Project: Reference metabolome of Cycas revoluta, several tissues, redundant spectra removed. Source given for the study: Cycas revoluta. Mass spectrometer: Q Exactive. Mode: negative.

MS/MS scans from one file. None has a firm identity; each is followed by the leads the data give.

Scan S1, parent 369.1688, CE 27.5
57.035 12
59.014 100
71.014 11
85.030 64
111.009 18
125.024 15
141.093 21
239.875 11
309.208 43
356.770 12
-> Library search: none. No confident formula. Fragments with one fitting formula: 141.093 C8H13O2-, 125.024 C6H5O3-, 111.009 C5H3O3-, 85.030 C4H5O2-, 71.014 C3H3O2-, 59.014 C2H3O2-, 57.035 C3H5O-.

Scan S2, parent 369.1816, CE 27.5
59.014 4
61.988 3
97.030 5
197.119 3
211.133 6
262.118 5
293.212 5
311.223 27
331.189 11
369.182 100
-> Main product ions: 211.133 C12H19O3-, 197.119 C11H17O3-, 97.030 C5H5O2-, 59.014 C2H3O2-. Best ion formula, uncertain: C21H25N2O4-.

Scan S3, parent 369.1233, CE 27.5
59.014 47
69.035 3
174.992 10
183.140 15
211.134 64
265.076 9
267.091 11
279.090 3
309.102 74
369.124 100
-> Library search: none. Ranked ion formulas (unconfirmed): C14H25O9S- (score 0.20, explains 82%). Mass differences fit C2H4O2 to 309.102. Fragments with one fitting formula: 59.014 C2H3O2-.

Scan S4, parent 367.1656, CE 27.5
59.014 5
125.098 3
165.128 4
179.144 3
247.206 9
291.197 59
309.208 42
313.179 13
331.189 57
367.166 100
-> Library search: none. No confident formula. Mass differences fit HCl to 331.189. Fragments with one fitting formula: 165.128 C11H17O-, 59.014 C2H3O2-.

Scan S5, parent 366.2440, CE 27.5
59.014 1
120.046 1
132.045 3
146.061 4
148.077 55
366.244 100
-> Assigned ions: 148.077 C9H10NO-, 146.061 C9H8NO-, 132.045 C8H6NO-. Likely N-benzyl-3-(3,5-ditert-butyl-4-hydroxyphenyl)propanamide, CC(C)(C)c1cc(CCC(=O)NCc2ccccc2)cc(C(C)(C)C)c1O (C24H33NO2, [M-H]-). Class: Benzene and substituted derivatives.
Possible structures for C24H33NO2 [M-H]- (probability): N-benzyl-3-(3,5-ditert-butyl-4-hydroxyphenyl)propanamide, CC(C)(C)c1cc(CCC(=O)NCc2ccccc2)cc(C(C)(C)C)c1O 0.72; none of these 0.28

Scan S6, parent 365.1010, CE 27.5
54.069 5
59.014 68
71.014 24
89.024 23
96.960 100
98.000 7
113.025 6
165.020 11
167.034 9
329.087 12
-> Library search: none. No confident formula. Fragments with one fitting formula: 113.025 C5H5O3-, 89.024 C3H5O3-, 71.014 C3H3O2-, 59.014 C2H3O2-. Commonly read as 89.024 (lactate), though other structures fit.

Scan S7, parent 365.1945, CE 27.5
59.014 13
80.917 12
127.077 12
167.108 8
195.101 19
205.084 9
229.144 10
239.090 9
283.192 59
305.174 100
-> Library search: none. No confident formula. Mass differences fit C2H4O2 to 305.174. Fragments with one fitting formula: 167.108 C10H15O2-, 127.077 C7H11O2-, 59.014 C2H3O2-.

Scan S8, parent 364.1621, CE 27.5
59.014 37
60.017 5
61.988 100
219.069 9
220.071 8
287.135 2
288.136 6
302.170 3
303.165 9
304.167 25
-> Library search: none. No confident formula. Fragments with one fitting formula: 59.014 C2H3O2-.

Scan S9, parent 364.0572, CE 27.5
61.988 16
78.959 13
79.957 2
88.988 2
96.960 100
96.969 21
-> Likely inorganic or metal-containing ion.

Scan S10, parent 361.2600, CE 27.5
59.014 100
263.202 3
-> Best ion formula, uncertain: C19H37O6-.

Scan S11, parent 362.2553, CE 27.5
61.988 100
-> Best ion formula, uncertain: C18H36NO6-.

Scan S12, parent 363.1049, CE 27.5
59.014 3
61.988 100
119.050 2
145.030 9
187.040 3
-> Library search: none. Ranked ion formulas (unconfirmed): C13H19N2O10- (score 0.76, explains 93%); C14H23N2O5S2- (score 0.17, explains 93%).

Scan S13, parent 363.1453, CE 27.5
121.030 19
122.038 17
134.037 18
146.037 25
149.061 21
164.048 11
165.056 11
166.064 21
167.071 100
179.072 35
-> Peaks explained: 179.072 C10H11O3-, 167.071 C9H11O3-. Likely COc1cc(C(O)C(CO)Oc2ccc(CCCO)cc2O)ccc1O (C19H24O7, [M-H]-).
Possible structures for C19H24O7 [M-H]- (probability): COc1cc(C(O)C(CO)Oc2ccc(CCCO)cc2O)ccc1O 0.72; none of these 0.28

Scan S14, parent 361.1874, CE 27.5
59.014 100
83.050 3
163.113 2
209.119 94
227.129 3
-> Main product ions: 209.119 C12H17O3-, 59.014 C2H3O2-. Best ion formula, uncertain: C17H29O8-.

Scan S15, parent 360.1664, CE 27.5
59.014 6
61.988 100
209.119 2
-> Best ion formula, uncertain: C16H26NO8-.

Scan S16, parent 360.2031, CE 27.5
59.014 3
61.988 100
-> Best ion formula, uncertain: C17H30NO7-.

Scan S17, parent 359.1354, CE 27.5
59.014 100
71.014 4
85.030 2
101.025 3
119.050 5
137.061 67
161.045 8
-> Fragments: 161.045 C6H9O5-, 137.061 C8H9O2-, 59.014 C2H3O2-. [M+CH3COO]- of C14H20O7; probably OCCc1ccc(OC2OC(CO)C(O)C(O)C2O)cc1 or a near isomer.
Possible structures for C14H20O7 [M+CH3COO]- (probability): OCCc1ccc(OC2OC(CO)C(O)C(O)C2O)cc1 0.79; none of these 0.21

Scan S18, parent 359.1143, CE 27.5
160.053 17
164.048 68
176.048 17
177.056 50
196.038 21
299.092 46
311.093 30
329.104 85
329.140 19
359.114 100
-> Main product ions: 329.104 C18H17O6-, 311.093 C18H15O5-, 299.092 C17H15O5-, 177.056 C10H9O3-. Best ion formula, uncertain: C19H19O7-.

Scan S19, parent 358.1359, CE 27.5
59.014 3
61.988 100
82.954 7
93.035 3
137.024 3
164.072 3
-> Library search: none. Ranked ion formulas (unconfirmed): C12H24NO11- (score 0.80, explains 82%).

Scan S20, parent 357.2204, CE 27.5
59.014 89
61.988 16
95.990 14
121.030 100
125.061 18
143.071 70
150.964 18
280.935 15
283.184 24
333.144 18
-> Fragment formulas: 283.184 C17H28ClO-, 143.071 C7H11O3-, 125.061 C7H9O2-, 121.030 C7H5O2-, 59.014 C2H3O2-. Best ion formula, uncertain: C20H34ClO3-.

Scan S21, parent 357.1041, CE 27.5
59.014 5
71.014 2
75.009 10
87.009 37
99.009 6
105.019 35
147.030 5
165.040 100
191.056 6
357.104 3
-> Fragments: 165.040 C5H9O6-, 105.019 C3H5O4-, 87.009 C3H3O3-, 75.009 C2H3O3-. Ion C12H21O12-, likely [M-H]- of C12H22O12; structure open.

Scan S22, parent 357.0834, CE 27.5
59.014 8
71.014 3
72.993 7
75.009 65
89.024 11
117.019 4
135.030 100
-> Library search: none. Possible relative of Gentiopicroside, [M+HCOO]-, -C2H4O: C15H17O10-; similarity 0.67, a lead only. Ranked ion formulas (unconfirmed): C15H17O10- (score 0.78, explains 100%). The first would be C15H18O10 as [M-H]-. Under C15H17O10-: main product ions: 135.030 C4H7O5-, 89.024 C3H5O3-, 75.009 C2H3O3-.

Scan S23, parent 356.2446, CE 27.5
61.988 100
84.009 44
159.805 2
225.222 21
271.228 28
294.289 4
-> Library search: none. Ranked ion formulas (unconfirmed): C19H34NO5- (score 0.80, explains 75%). Under C19H34NO5-: fragment formulas: 271.228 C16H31O3-, 225.222 C15H29O-, 84.009 C3H2NO2-.

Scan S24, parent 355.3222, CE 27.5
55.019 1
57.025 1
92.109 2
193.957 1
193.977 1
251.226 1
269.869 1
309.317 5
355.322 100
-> Composition C22H43O3-; not identified further.

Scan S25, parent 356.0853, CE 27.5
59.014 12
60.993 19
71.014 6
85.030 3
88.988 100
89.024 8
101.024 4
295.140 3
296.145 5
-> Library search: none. No confident formula. Fragments with one fitting formula: 89.024 C3H5O3-, 71.014 C3H3O2-, 59.014 C2H3O2-.

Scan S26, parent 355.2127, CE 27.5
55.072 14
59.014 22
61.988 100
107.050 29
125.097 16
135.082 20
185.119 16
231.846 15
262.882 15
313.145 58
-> Fragment formulas: 135.082 C9H11O-, 107.050 C7H7O-, 59.014 C2H3O2-. Best ion formula, uncertain: C19H31O6-. Some main peaks are unassigned, so the spectrum may be mixed.

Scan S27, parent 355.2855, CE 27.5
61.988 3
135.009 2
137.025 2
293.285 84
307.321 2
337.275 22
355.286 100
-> Assigned ions: 337.275 C21H37O3-, 293.285 C20H37O-. Tentatively Japanic acid, O=C(O)CCCCCCCCCCCCCCCCCCCC(=O)O or a related isomer (C21H40O4, [M-H]-).
Possible structures for C21H40O4 [M-H]- (probability): Japanic acid, O=C(O)CCCCCCCCCCCCCCCCCCCC(=O)O 0.39; none of these 0.61

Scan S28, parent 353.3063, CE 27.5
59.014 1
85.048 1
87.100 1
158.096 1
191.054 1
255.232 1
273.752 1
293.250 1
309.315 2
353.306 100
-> Assigned ions: 309.315 C21H41O-, 59.014 C2H3O2-. Composition C22H41O3-; not identified further.

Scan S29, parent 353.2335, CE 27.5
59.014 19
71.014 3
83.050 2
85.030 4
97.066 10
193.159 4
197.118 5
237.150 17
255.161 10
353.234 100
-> Main product ions: 255.161 C14H23O4-, 237.150 C14H21O3-, 97.066 C6H9O-, 59.014 C2H3O2-. Ion C20H33O5-, likely [M-H]- of C20H34O5; structure open.
Possible structures for C20H34O5 [M-H]- (probability): C=CC(C)CC(=O)C1(O)C(C)C(O)C(O)C2C(C)(C)CCC(O)C21C 0.10; none of these 0.90

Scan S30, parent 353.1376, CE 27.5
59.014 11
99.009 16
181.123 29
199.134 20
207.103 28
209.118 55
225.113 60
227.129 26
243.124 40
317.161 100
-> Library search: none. No confident formula. Mass differences fit HCl to 317.161. Fragments with one fitting formula: 99.009 C4H3O3-, 59.014 C2H3O2-.

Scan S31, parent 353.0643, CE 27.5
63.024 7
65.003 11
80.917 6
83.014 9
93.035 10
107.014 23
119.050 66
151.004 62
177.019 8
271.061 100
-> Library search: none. No confident formula. Fragments with one fitting formula: 93.035 C6H5O-, 83.014 C4H3O2-, 63.024 C5H3-.

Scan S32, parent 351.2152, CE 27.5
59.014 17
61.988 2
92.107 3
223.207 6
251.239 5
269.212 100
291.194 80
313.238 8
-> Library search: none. No confident formula. Mass differences fit C2H4O2 to 291.194. Fragments with one fitting formula: 59.014 C2H3O2-.

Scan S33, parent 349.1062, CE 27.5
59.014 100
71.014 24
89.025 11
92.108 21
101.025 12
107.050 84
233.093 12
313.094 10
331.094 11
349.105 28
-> Main product ions: 107.050 C7H7O-, 71.014 C3H3O2-, 59.014 C2H3O2-. Best ion formula, uncertain: C15H22ClO7-.

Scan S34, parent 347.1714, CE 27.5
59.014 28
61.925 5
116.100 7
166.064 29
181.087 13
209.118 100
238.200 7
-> Assigned ions: 209.118 C12H17O3-, 181.087 C10H13O3-, 59.014 C2H3O2-. Best ion formula, uncertain: C16H27O8-.
Possible structures for C16H28O8 [M-H]- (probability): bis(2,2-dihydroxyethyl) 2-oct-1-enylbutanedioate, CCCCCCC=CC(CC(=O)OCC(O)O)C(=O)OCC(O)O 0.11; none of these 0.89
